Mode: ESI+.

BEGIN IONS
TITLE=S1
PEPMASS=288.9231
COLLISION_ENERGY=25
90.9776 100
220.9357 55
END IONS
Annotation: Likely inorganic or metal-containing ion. Confidence 0.80. Observed at 15.9 min.

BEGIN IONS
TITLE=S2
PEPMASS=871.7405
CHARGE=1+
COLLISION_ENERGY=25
96.8571 3
217.9256 1
217.9500 1
321.2416 11 C18H34NaO3+
551.5040 1 C33H68NaO4+
573.4915 1
593.5177 1
615.4990 16 C37H68NaO5+
871.7397 100 precursor
END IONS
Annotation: Ion formula probably C53H100NaO7+. Observed at 15.6 min.

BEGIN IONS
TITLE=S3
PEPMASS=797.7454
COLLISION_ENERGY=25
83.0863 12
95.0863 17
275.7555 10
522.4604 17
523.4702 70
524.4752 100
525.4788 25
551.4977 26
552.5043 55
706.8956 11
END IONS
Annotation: Composition C49H98NO6+; not identified further. What was isolated is the M+1 isotope of that ion. Observed at 16.4 min.

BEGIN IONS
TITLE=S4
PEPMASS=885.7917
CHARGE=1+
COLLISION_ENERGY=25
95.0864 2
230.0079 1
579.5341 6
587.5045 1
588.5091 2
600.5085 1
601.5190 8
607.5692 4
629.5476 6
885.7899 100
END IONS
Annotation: Fragments with one fitting formula: 95.0864 C7H11+. No formula scored well. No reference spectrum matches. Observed at 16.3 min.

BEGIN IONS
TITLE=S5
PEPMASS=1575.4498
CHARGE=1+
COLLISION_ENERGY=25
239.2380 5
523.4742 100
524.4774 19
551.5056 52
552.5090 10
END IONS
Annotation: Composition C98H192NO12+; not identified further. This ion alone may not settle the call. Some main peaks are unassigned, so the spectrum may be mixed. Observed at 16.8 min.

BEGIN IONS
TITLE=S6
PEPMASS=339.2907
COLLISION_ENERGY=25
81.0707 25 C6H9+
83.0865 21 C6H11+
95.0865 24 C7H11+
97.1021 21 C7H13+
109.1020 35 C8H13+
121.1020 24 C9H13+
123.1175 17 C9H15+
135.1174 24 C10H15+
279.2319 73
339.2928 100 precursor
END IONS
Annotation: Composition C21H39O3+; not identified further. May be an in-source fragment. Confidence 1.00. Observed at 15.8 min.

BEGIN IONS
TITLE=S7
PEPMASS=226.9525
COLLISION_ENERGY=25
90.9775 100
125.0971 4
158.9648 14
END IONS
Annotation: Likely salt cluster ion: C3HO4F3Na3+. Confidence 0.97. The spectrum may be mixed. Observed at 16.3 min.

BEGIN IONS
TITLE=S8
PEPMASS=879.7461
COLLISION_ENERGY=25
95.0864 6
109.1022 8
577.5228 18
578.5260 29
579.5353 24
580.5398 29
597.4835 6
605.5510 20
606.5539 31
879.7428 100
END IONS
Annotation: Fragments with one fitting formula: 109.1022 C8H13+, 95.0864 C7H11+. No formula scored well. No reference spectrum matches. Observed at 15.3 min.

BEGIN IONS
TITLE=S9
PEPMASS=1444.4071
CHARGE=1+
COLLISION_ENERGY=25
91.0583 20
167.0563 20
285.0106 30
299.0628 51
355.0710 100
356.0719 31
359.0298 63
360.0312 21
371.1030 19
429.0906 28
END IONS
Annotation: Likely siloxane background ion. Confidence 0.95. Observed at 14.3 min.

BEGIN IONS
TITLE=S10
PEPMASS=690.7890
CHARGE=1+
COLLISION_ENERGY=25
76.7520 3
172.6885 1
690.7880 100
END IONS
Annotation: Ion formula probably C48H100N+. A better scan would help confirm this. Observed at 15.4 min.

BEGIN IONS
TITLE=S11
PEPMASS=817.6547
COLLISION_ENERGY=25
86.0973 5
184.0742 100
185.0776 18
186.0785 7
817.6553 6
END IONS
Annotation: Lipid PC 38:1 (C46H90NO8P, [M+H]+); chains and positions are not fixed. What was isolated is the M+1 isotope of that ion. Confidence 0.93. Observed at 12.4 min.

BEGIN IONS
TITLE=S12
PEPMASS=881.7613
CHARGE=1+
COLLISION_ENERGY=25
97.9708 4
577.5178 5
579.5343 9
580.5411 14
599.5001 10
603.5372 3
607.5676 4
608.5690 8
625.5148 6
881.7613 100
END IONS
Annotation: Composition C55H102NaO6+; not identified further. A better scan would help confirm this. Observed at 13.5 min.

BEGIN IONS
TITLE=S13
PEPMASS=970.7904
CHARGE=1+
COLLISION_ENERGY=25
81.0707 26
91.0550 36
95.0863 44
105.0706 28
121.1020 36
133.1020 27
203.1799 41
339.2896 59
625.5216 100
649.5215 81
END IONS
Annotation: Composition C63H104NO6+; not identified further. Observed at 16.1 min.

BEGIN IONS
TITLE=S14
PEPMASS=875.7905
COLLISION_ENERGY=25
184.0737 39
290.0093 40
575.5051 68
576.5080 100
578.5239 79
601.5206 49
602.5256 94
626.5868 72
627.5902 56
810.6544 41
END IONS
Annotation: No formula scored well. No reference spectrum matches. Observed at 12.5 min.

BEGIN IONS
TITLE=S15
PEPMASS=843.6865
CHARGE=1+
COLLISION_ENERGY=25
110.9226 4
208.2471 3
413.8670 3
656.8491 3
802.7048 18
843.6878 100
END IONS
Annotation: Composition C51H96KO6+; not identified further. This ion alone may not settle the call. Observed at 16.8 min.

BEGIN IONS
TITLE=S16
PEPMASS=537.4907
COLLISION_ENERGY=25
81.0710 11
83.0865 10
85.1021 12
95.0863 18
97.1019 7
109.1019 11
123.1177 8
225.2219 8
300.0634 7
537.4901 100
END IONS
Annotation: Fragments with one fitting formula: 123.1177 C9H15+, 109.1019 C8H13+, 97.1019 C7H13+, 95.0863 C7H11+, 85.1021 C6H13+, 83.0865 C6H11+, 81.0710 C6H9+. No formula scored well. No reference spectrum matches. Observed at 17.0 min.

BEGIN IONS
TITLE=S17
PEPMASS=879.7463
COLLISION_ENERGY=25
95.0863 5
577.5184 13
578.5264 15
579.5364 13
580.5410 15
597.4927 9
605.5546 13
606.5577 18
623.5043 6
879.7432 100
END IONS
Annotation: Fragments with one fitting formula: 95.0863 C7H11+. No formula scored well. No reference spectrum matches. Observed at 14.9 min.

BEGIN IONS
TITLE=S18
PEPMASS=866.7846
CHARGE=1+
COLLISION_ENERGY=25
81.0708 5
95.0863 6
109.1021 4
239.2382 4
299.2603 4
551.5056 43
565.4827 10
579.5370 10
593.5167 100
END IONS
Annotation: Composition C53H104NO7+; not identified further. Observed at 15.9 min.

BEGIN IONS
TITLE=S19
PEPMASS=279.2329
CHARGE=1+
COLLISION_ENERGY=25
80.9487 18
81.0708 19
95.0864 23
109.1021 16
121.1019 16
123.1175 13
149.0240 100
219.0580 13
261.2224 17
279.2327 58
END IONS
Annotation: Composition C18H31O2+; not identified further. May be an in-source fragment. The spectrum may be mixed. Observed at 16.7 min.

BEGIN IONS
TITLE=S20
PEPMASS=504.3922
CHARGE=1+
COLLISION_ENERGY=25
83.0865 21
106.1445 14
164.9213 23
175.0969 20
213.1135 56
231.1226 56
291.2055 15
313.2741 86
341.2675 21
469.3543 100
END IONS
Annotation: Composition C27H54NO7+; not identified further. A better scan would help confirm this. Observed at 13.7 min.

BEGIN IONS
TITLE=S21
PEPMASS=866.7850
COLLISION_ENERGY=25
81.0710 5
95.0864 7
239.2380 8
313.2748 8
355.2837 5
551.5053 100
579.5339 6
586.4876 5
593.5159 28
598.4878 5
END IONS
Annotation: Composition C53H104NO7+; not identified further. The spectrum may be mixed. Observed at 16.6 min.

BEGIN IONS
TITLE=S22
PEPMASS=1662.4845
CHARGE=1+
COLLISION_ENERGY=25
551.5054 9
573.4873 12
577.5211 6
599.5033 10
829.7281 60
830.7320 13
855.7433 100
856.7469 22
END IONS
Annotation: Ion formula probably C106H197O12+. This ion alone may not settle the call. Some main peaks are unassigned, so the spectrum may be mixed. Observed at 17.1 min.

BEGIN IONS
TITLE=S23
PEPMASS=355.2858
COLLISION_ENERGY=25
81.0708 28 C6H9+
83.0862 13 C6H11+
95.0865 32 C7H11+
97.1018 18 C7H13+
109.1018 24 C8H13+
123.1172 16 C9H15+
245.2266 19
263.2373 15
299.2581 12
355.2879 100 precursor
END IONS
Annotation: Composition C21H39O4+; not identified further. A better scan would help confirm this. Confidence 0.97. Observed at 13.9 min.

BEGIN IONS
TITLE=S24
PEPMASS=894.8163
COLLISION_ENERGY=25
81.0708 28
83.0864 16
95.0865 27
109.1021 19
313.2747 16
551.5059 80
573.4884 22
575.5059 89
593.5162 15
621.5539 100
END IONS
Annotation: Ion formula probably C55H108NO7+. The call may need more than this one scan. The spectrum may be mixed. Observed at 16.1 min.

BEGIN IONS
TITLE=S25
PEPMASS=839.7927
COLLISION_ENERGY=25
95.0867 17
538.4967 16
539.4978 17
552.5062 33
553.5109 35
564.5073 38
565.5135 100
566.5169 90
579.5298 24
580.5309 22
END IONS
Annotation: Composition C52H104NO6+; not identified further. What was isolated is the M+1 isotope of that ion. Observed at 16.9 min.

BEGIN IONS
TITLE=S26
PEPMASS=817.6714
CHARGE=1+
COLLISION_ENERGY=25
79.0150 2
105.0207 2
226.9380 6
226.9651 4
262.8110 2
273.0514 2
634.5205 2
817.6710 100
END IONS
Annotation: Composition C49H94KO6+; not identified further. This ion alone may not settle the call. Observed at 16.8 min.

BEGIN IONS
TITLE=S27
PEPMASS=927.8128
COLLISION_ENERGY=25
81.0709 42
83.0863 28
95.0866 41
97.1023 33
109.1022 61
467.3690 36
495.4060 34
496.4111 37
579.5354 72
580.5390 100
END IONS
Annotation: Fragments with one fitting formula: 109.1022 C8H13+, 97.1023 C7H13+, 95.0866 C7H11+, 83.0863 C6H11+, 81.0709 C6H9+. No formula scored well. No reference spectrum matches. Observed at 16.7 min.

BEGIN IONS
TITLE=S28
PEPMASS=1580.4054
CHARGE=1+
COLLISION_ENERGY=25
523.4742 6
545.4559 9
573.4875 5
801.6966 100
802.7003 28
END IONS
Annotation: Composition C98H188NaO12+; not identified further. This ion alone may not settle the call. Some main peaks are unassigned, so the spectrum may be mixed. Observed at 16.8 min.

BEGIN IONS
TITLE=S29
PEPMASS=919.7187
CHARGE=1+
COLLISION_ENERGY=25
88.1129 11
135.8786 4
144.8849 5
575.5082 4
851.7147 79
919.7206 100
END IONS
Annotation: Composition C57H100KO6+; not identified further. This ion alone may not settle the call. Observed at 16.5 min.

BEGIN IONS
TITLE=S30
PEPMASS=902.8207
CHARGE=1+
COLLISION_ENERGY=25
81.0707 16 C6H9+
110.9274 12
230.0052 13
603.5391 100 C39H71O4+
END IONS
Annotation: Likely formula C57H104O6 ([M+NH4]+, ion C57H108NO6+). Likely class: Glycerolipids. Confidence 0.91. Observed at 15.3 min.

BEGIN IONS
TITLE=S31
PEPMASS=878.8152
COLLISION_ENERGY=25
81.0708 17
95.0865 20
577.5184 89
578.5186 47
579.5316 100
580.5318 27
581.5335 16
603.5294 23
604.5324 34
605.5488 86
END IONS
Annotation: Ion formula probably C55H106NO6+. What was isolated is the M+2 isotope of that ion. Observed at 16.8 min.

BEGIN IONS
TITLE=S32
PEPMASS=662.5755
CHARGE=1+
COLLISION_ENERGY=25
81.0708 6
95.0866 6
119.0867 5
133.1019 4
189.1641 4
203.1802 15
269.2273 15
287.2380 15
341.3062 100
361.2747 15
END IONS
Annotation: Ion formula probably C41H76NO5+. Observed at 12.4 min.

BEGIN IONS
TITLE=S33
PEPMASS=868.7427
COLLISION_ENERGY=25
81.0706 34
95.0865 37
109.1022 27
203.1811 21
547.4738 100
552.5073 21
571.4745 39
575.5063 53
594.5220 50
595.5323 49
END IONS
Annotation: Composition C55H98NO6+; not identified further. Observed at 15.9 min.

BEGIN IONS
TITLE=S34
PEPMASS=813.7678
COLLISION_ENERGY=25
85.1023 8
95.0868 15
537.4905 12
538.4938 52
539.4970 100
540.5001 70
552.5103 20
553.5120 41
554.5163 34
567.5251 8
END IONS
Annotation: Composition C49H101N2O6+; not identified further. This ion alone may not settle the call. Observed at 17.0 min.

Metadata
Species: Mus musculus
Acquired on: Thermo Q Exactive Plus Orbitrap
Study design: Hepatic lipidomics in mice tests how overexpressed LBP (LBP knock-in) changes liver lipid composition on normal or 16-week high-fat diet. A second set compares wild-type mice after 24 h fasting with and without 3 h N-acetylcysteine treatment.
Method: positive mode, reversed phase C18
Material: liver
Genotype: wild type
Time: 16 weeks
Treatment: normal diet
Project: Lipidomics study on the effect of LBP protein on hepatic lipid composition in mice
